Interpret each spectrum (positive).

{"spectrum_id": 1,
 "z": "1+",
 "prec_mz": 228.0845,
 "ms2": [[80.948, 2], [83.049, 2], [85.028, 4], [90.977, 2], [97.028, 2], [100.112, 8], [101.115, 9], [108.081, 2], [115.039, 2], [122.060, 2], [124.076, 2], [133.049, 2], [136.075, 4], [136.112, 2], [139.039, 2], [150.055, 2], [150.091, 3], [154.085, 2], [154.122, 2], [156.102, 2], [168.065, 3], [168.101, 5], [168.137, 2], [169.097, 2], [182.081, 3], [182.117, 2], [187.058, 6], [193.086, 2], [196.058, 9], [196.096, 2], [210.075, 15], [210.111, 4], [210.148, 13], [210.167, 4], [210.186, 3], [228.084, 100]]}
Ion formula probably C8H15NNaO5+. Elutes at 0.8 min.
Annotated peaks: 228.084 C8H15NNaO5+ precursor | 210.075 C8H13NNaO4+ loss of H2O | 196.058 C7H11NNaO4+ loss of CH4O | 187.058 C6H12NaO5+ loss of C2H3N | 168.065 C8H10NO3+ loss of H5NaO2 | 154.085 C8H12NO2+ loss of H3NaO3 | 150.055 C8H8NO2+ loss of H7NaO3 | 139.039 C7H7O3+ loss of CH8NNaO2 | 136.075 C8H10NO+ loss of H5NaO4 | 133.049 C5H9O4+ loss of C3H6NNaO | 124.076 C7H10NO+ loss of CH5NaO4 | 122.060 C7H8NO+ loss of CH7NaO4 | 115.039 C5H7O3+ loss of C3H8NNaO2 | 108.081 C7H10N+ loss of CH5NaO5 | 100.112 C6H14N+ loss of C2HNaO5 | 97.028 C5H5O2+ loss of C3H10NNaO3 | 85.028 C4H5O2+ loss of C4H10NNaO3 | 83.049 C5H7O+ loss of C3H8NNaO4

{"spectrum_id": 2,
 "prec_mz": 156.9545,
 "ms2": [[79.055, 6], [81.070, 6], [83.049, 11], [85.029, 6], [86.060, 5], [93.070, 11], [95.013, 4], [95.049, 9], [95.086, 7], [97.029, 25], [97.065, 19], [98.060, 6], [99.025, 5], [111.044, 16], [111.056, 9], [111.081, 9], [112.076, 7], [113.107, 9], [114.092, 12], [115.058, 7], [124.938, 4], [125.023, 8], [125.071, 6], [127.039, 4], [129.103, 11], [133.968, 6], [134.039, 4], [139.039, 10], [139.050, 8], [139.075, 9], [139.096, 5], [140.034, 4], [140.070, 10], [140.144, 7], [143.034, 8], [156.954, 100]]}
No annotation. Elutes at 0.8 min.

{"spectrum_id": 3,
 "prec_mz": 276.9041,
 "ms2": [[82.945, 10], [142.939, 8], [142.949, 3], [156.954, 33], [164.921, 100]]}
Likely inorganic or metal-containing ion. Elutes at 0.8 min.

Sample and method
Source given for the study: Ocean Environmental Samples
Acquired on: Q Exactive
Study design: Environmental ocean samples from the California Current Ecosystem P2107 cruise were analysed by untargeted LC-MS as part of a colimitation study. Runs include field samples, blanks, pooled QC and domoic acid-related standards.
Method: Q Exactive
Dataset: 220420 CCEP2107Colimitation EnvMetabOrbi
